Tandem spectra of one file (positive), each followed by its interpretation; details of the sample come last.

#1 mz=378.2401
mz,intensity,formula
74.0619,39,
86.0966,98,C5H12N+
103.0542,36,
120.0809,999,C8H10N+
121.0859,101,
132.1017,63,C6H14NO2+
169.1356,91,
176.1070,177,C11H14NO+
185.1650,60,C10H21N2O+
186.0913,36,
217.1369,68,
221.1295,115,C12H17N2O2+
229.1562,95,
233.1523,130,C13H19N3O+•
Best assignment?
Tentatively Ile-Phe-Val, CCC(C)C(N)C(=O)NC(Cc1ccccc1)C(=O)NC(C(=O)O)C(C)C or a related isomer (C20H31N3O4, [M+H]+). (p = 0.51). Retention 3.9 min.

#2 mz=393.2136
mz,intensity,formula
86.0973,59,C5H12N+
119.0496,45,C8H7O+
120.0827,159,
136.0760,999,C8H10NO+
137.0791,111,
166.0865,47,C9H12NO2+
175.0858,82,
183.1139,58,C9H15N2O2+
200.0719,61,C12H10NO2+
221.0953,53,
228.1346,32,
235.1447,252,C13H19N2O2+
236.1469,42,
246.0768,91,C13H12NO4+
What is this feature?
Likely formula C19H28N4O5 ([M+H]+, ion C19H29N4O5+). (p = 0.89). Retention 3.6 min.

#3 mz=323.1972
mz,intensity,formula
86.0991,123,
120.0825,110,
136.0759,999,C8H10NO+
137.0994,76,
147.0448,50,C9H7O2+
151.0741,142,
193.0852,235,
194.0954,62,
203.0221,84,
210.1144,221,
211.1188,65,
287.1523,183,C17H21NO3+•
288.1403,62,
321.1328,68,
Best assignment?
Likely formula C17H26N2O4 ([M+H]+, ion C17H27N2O4+). A better scan would help confirm this. (p = 0.88). Retention 3.9 min.
Candidates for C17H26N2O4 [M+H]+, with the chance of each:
  CCOC(=O)C(CC(C)C)NC(=O)C(N)Cc1ccc(O)cc1 (14%)
  other (86%)

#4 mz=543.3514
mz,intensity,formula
86.0968,284,C5H12N+
131.1170,213,
185.1658,132,C10H21N2O+
187.1093,126,
211.1421,134,
213.1624,124,
214.1554,180,C10H20N3O2+
216.0998,111,
225.1216,125,
229.1556,124,C11H21N2O3+
242.1497,999,C11H20N3O3+
243.1495,124,C15H19N2O+
273.1422,162,
355.2351,289,C17H31N4O4+
Best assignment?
Best ion formula, uncertain: C25H47N6O7+. (p = 0.80). Retention 3.7 min.
Candidates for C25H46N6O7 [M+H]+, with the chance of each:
  CC(C)CC(NC(=O)C(C)NC(=O)CN)C(=O)NC(CC(C)C)C(=O)NC(C)C(=O)NC(C(=O)O)C(C)C (5%)
  CC(C)CC(N)C(=O)NC(CCC(N)=O)C(=O)NC(CC(C)C)C(=O)NCC(=O)NC(CC(C)C)C(=O)O (4%)
  CCC(C)C(N)C(=O)NC(CCC(N)=O)C(=O)NC(C(=O)NCC(=O)NC(C(=O)O)C(C)CC)C(C)CC (in silico) (4%)
  other (87%)

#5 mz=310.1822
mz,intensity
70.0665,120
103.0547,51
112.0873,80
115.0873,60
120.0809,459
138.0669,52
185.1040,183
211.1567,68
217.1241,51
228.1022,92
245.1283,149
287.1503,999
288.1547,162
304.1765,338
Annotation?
Fragments with one fitting formula: 120.0809 C8H10N+, 115.0873 C5H11N2O+, 103.0547 C8H7+. Commonly read as 120.0809 (phenylalanine immonium), though other structures fit. No confident formula. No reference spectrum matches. Retention 3.4 min.

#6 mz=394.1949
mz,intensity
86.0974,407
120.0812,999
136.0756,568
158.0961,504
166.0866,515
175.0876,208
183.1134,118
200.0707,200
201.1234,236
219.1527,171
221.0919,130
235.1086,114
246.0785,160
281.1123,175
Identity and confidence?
Fragments with one fitting formula: 136.0756 C8H10NO+, 120.0812 C8H10N+. Commonly read as 136.0756 (tyrosine immonium), 120.0812 (phenylalanine immonium), though other structures fit. No confident formula. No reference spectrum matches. Retention 3.7 min.

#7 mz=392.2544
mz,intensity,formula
86.0975,174,C5H12N+
101.0688,42,
120.0811,999,C8H10N+
121.0814,58,
128.1056,41,
166.0845,46,
173.1281,265,C8H17N2O2+
194.1180,148,C11H16NO2+
199.1825,73,
233.1658,150,C14H21N2O+
245.1877,32,
279.1676,81,
What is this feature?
Tentatively Phe-Leu-Ile, CCC(C)C(NC(=O)C(CC(C)C)NC(=O)C(N)Cc1ccccc1)C(=O)O or a related isomer (C21H33N3O4, [M+H]+). (p = 0.50). Retention 4.3 min.

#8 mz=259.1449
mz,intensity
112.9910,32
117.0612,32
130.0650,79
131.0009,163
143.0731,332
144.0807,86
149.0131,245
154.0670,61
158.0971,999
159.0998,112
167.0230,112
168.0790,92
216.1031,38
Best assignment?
Formula candidates: C15H19N2O2+, score 0.64. If right, neutral C15H18N2O2, [M+H]+. Assuming C15H19N2O2+: fragment formulas: 158.0971 C11H12N+, 144.0807 C10H10N+, 130.0650 C9H8N+. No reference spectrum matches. Retention 4.1 min.

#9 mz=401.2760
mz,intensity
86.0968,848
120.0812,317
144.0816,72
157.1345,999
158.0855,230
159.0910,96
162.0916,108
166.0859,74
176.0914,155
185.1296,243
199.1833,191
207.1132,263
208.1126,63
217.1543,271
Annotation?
Fragments with one fitting formula: 144.0816 C10H10N+, 120.0812 C8H10N+, 86.0968 C5H12N+. Commonly read as 120.0812 (phenylalanine immonium), 86.0968 (leucine or isoleucine immonium), though other structures fit. No confident formula. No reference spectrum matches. Retention 3.9 min.

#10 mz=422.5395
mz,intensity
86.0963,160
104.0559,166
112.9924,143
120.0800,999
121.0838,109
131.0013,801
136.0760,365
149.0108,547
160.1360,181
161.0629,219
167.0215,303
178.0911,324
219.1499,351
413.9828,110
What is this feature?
Fragments with one fitting formula: 136.0760 C8H10NO+, 86.0963 C5H12N+. Commonly read as 136.0760 (tyrosine immonium), 86.0963 (leucine or isoleucine immonium), though other structures fit. No confident formula. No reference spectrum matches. Retention 4.5 min.

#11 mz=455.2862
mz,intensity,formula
86.0976,459,C5H12N+
120.0776,127,C3H10N3O2+
136.0765,863,C8H10NO+
155.1163,174,
158.0803,143,
183.1141,233,C9H15N2O2+
183.1504,206,C10H19N2O+
200.1381,617,
228.1350,150,C10H18N3O3+
229.1548,999,C11H21N2O3+
231.1368,135,C13H17N3O+•
245.1487,298,
249.1617,139,
342.1996,181,
Best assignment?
Likely formula C22H38N4O6 ([M+H]+, ion C22H39N4O6+). A better scan would help confirm this. (p = 0.84). Retention 3.7 min.

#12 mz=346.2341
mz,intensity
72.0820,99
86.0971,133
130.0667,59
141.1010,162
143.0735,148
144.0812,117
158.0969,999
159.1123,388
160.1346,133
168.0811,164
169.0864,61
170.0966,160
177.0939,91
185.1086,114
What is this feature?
Fragments with one fitting formula: 144.0812 C10H10N+, 86.0971 C5H12N+. No confident formula. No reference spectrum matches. Retention 4.1 min.

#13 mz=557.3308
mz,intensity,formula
86.0967,147,C5H12N+
183.1136,156,C9H15N2O2+
199.1102,49,
200.1393,195,C9H18N3O2+
201.1204,46,
211.1086,143,C10H15N2O3+
217.1189,999,C9H17N2O4+
218.1187,111,C13H16NO2+
228.1345,801,C10H18N3O3+
229.1367,72,
313.1531,57,
330.2057,64,
341.2180,81,
555.2383,54,
Which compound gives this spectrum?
Best ion formula, uncertain: C25H45N6O8+. (p = 0.56). Retention 3.7 min.

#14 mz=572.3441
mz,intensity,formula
70.0661,44,C4H8N+
169.1338,56,C9H17N2O+
183.1490,230,C10H19N2O+
184.1526,37,
197.1293,62,C10H17N2O2+
211.1445,453,C11H19N2O2+
212.1467,66,
263.1391,999,C14H19N2O3+
264.1418,163,
292.2022,31,
310.2119,109,
311.2174,41,
362.2090,35,
572.3452,132,precursor
Best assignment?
Best ion formula, uncertain: C30H46N5O6+. The call may need more than this one scan. (p = 0.52). Retention 4.4 min.

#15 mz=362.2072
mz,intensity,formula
86.0968,706,C5H12N+
120.0801,138,C8H10N+
132.1042,274,
141.1013,225,
156.1029,428,C8H14NO2+
166.0861,174,C9H12NO2+
169.1333,124,C9H17N2O+
183.1141,216,C9H15N2O2+
187.1064,122,
201.1231,999,C9H17N2O3+
202.1270,179,
229.1191,163,C10H17N2O4+
247.1267,147,
263.1383,738,
What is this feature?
Best ion formula, uncertain: C19H28N3O4+. (p = 0.65). Retention 3.5 min.
Candidates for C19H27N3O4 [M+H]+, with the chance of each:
  Val-Pro-Phe, CC(C)C(N)C(=O)N1CCCC1C(=O)NC(Cc1ccccc1)C(=O)O (12%)
  other (88%)

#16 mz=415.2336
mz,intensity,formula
70.0661,103,C4H8N+
86.0970,37,
159.0928,36,
183.1497,107,C10H19N2O+
188.0702,213,C11H10NO2+
205.0975,190,C11H13N2O2+
211.1441,58,C11H19N2O2+
302.1503,999,C16H20N3O3+
303.1535,165,
415.2338,52,precursor
What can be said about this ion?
Tentatively CCC(C)C(N)C(=O)N1CCCC1C(=O)NC(Cc1c[nH]c2ccccc12)C(=O)O or a related isomer (C22H30N4O4, [M+H]+). Class: Carboxylic acids and derivatives. (p = 0.52). Retention 4.0 min.
Candidates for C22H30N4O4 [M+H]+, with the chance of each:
  CCC(C)C(N)C(=O)N1CCCC1C(=O)NC(Cc1c[nH]c2ccccc12)C(=O)O (24%)
  CC(C)CC(N)C(=O)N1CCCC1C(=O)NC(Cc1c[nH]c2ccccc12)C(=O)O (16%)
  other (60%)

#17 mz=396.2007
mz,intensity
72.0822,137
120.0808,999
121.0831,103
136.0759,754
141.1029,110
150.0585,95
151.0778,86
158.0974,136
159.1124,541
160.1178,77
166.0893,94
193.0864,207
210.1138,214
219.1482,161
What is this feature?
Fragments with one fitting formula: 141.1029 C7H13N2O+, 136.0759 C8H10NO+, 120.0808 C8H10N+. Commonly read as 136.0759 (tyrosine immonium), 120.0808 (phenylalanine immonium), though other structures fit. No confident formula. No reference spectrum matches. Retention 3.7 min.

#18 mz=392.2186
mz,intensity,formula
70.0661,152,C4H8N+
86.0976,36,
119.0486,52,C8H7O+
120.0830,43,
136.0754,671,C8H10NO+
137.0762,42,
147.0459,30,
183.1479,51,
229.1553,999,C11H21N2O3+
230.1578,123,
233.1264,69,
261.1251,41,
Annotation?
Tentatively Tyr-Pro-Ile, CCC(C)C(NC(=O)C1CCCN1C(=O)C(N)Cc1ccc(O)cc1)C(=O)O or a related isomer (C20H29N3O5, [M+H]+). (p = 0.52). Retention 3.4 min.
Candidates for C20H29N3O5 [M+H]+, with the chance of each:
  Tyr-Pro-Ile, CCC(C)C(NC(=O)C1CCCN1C(=O)C(N)Cc1ccc(O)cc1)C(=O)O (11%)
  other (89%)

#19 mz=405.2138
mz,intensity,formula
86.0978,166,
120.0812,64,C8H10N+
127.0871,86,C6H11N2O+
144.0810,77,C10H10N+
146.0595,128,C9H8NO+
159.0917,251,C10H11N2+
173.1278,76,
187.0872,59,C11H11N2O+
188.0707,999,C11H10NO2+
189.0750,168,
205.0970,487,C11H13N2O2+
246.1256,109,C15H18O3+•
287.1374,47,
292.1294,355,C14H18N3O4+
Identity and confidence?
Tentatively CCC(C)C(N)C(=O)NC(CO)C(=O)NC(Cc1c[nH]c2ccccc12)C(=O)O or a related isomer (C20H28N4O5, [M+H]+). Class: Polypeptides. (p = 0.53). Retention 3.8 min.
Candidates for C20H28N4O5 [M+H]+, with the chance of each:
  CCC(C)C(N)C(=O)NC(CO)C(=O)NC(Cc1c[nH]c2ccccc12)C(=O)O (6%)
  CC(C)CC(N)C(=O)NC(CO)C(=O)NC(Cc1c[nH]c2ccccc12)C(=O)O (5%)
  other (89%)

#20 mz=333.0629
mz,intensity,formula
132.0823,180,
137.0600,321,C8H9O2+
149.0587,633,C7H7N3O+•
150.0631,120,
151.0744,299,C7H9N3O+•
159.0918,493,C10H11N2+
167.0879,124,
195.0806,139,
216.1012,221,C11H12N4O+•
225.0913,154,
253.0812,137,
253.1221,179,
285.1100,141,
333.0638,999,precursor
Best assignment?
Likely Sulfadimethoxine, COc1cc(NS(=O)(=O)c2ccc(N)cc2)nc(OC)n1 (C12H14N4O4S, [M+Na]+). Another ion of the same compound would help confirm this. (p = 0.74). Retention 4.4 min.

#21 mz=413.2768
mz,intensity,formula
70.0676,45,
86.0977,174,
157.1335,77,C8H17N2O+
183.1467,41,
185.1293,34,
189.1250,41,
199.1800,101,C11H23N2O+
229.1555,999,C11H21N2O3+
230.1558,99,
231.1521,35,
Which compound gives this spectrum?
Best ion formula, uncertain: C20H37N4O5+. The call may need more than this one scan. (p = 0.54). Retention 3.6 min.
Candidates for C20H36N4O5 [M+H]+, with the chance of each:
  CC(C)CC(N)C(=O)NC(CC(C)C)C(=O)NC(C)C(=O)N1CCCC1C(=O)O (7%)
  CCC(C)C(N)C(=O)NC(CC(C)C)C(=O)NC(C)C(=O)N1CCCC1C(=O)O (4%)
  other (89%)

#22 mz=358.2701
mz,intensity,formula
70.0672,53,
86.0970,999,C5H12N+
87.1001,45,
120.0816,51,C8H10N+
136.0789,30,
185.1044,30,
199.1803,552,C11H23N2O+
200.1836,68,
227.1738,58,
245.1877,118,
257.1873,66,C13H25N2O3+
287.1499,82,
Which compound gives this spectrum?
Likely formula C18H35N3O4 ([M+H]+, ion C18H36N3O4+). (p = 0.96). Retention 3.9 min.
Candidates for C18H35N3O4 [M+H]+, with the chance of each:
  Leu-leu-leu, CC(C)CC(N)C(=O)NC(CC(C)C)C(=O)NC(CC(C)C)C(=O)O (15%)
  Ile-Ile-Ile, CCC(C)C(N)C(=O)NC(C(=O)NC(C(=O)O)C(C)CC)C(C)CC (4%)
  other (81%)

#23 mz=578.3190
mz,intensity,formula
86.0974,111,C5H12N+
136.0754,430,C8H10NO+
183.1490,523,C10H19N2O+
211.1446,618,C11H19N2O2+
212.1473,124,
233.1292,569,C13H17N2O2+
234.1320,120,
261.1236,999,C14H17N2O3+
262.1272,128,
310.2153,157,
374.2089,396,C20H28N3O4+
415.2559,357,C19H35N4O6+
473.2772,285,C25H37N4O5+
578.3207,394,precursor
Which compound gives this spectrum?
Likely formula C28H43N5O8 ([M+H]+, ion C28H44N5O8+). Class: Polypeptides. (p = 0.86). Retention 3.5 min.

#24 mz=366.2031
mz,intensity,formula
120.0810,999,C8H10N+
121.0826,158,
132.1024,117,C6H14NO2+
173.1294,102,C8H17N2O2+
207.1148,84,
219.1334,136,
Identity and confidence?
Likely formula C18H27N3O5 ([M+H]+, ion C18H28N3O5+). Class: Polypeptides. (p = 0.97). Retention 3.9 min.
Candidates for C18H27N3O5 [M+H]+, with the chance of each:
  Phe-Ser-Leu, CC(C)CC(NC(=O)C(CO)NC(=O)C(N)Cc1ccccc1)C(=O)O (30%)
  Phe-Ser-Ile, CCC(C)C(NC(=O)C(CO)NC(=O)C(N)Cc1ccccc1)C(=O)O (7%)
  other (63%)

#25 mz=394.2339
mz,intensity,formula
86.0986,56,
119.0490,77,C8H7O+
120.0802,215,C8H10N+
136.0756,999,C8H10NO+
137.0791,58,
158.0955,147,
166.0865,73,C9H12NO2+
170.0960,45,C12H12N+
175.0872,52,C10H11N2O+
185.1061,49,
200.0703,51,C12H10NO2+
231.1701,42,C11H23N2O3+
235.1437,189,C13H19N2O2+
263.1009,44,
What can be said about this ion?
Likely formula C20H31N3O5 ([M+H]+, ion C20H32N3O5+). (p = 0.92). Retention 3.6 min.
Candidates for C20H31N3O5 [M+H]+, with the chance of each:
  Tyr-Val-Ile, CCC(C)C(NC(=O)C(NC(=O)C(N)Cc1ccc(O)cc1)C(C)C)C(=O)O (8%)
  Tyr-Val-Leu, CC(C)CC(NC(=O)C(NC(=O)C(N)Cc1ccc(O)cc1)C(C)C)C(=O)O (7%)
  other (85%)

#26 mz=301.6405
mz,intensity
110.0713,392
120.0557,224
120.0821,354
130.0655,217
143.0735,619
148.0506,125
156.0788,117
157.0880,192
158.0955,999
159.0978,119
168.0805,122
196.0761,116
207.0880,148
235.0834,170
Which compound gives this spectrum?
No confident formula. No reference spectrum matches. Retention 3.7 min.

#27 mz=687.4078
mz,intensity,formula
116.0709,146,C5H10NO2+
136.0750,240,
169.1337,541,C9H17N2O+
197.1294,999,C10H17N2O2+
198.1319,135,
211.1436,193,
235.1443,376,C13H19N2O2+
263.1386,537,
310.2116,170,
312.1907,620,
313.1934,115,
376.2271,131,C25H30NO2+
425.2763,119,C21H37N4O5+
572.3408,129,
Best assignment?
Likely formula C35H54N6O8 ([M+H]+, ion C35H55N6O8+). (p = 0.87). Retention 4.3 min.
Candidates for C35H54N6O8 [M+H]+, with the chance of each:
  CC(C)CC(NC(=O)C(NC(=O)C(N)Cc1ccc(O)cc1)C(C)C)C(=O)N1CCCC1C(=O)NC(C(=O)N1CCCC1C(=O)O)C(C)C (in silico) (8%)
  CCC(C)C(NC(=O)C(NC(=O)C(N)Cc1ccc(O)cc1)C(C)C)C(=O)N1CCCC1C(=O)NC(C(=O)N1CCCC1C(=O)O)C(C)C (in silico) (3%)
  other (89%)

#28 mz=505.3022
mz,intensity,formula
70.0656,104,C4H8N+
86.0962,85,C5H12N+
120.0807,52,C8H10N+
136.0768,37,
147.0479,107,
177.1636,51,C13H21+
182.0854,36,
183.1506,49,
199.1818,126,C11H23N2O+
263.1373,59,
279.0840,38,
279.1343,999,C14H19N2O4+
280.1379,200,
281.1407,37,
What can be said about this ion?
Likely formula C26H40N4O6 ([M+H]+, ion C26H41N4O6+). (p = 0.77). Retention 3.8 min.

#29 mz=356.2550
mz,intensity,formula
70.0670,89,
86.0967,95,C5H12N+
91.0534,99,
119.0511,127,
120.0807,434,C8H10N+
136.0755,999,C8H10NO+
137.0562,56,C3H9N2O4+
149.0117,46,
160.1363,54,
183.1463,47,
194.1177,268,C11H16NO2+
197.1321,61,C15H17+
243.1702,66,C12H23N2O3+
257.1869,164,C13H25N2O3+ (loss of C5H9NO)
Identity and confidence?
Best ion formula, uncertain: C18H34N3O4+. (p = 0.71). Retention 4.2 min.

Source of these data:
Source given for the study: food metagenome
Mass spectrometer: maXis
Method: dilution 1x
Material: sauvignon blanc
Project: GFOP - subsets - Qemistree
Repository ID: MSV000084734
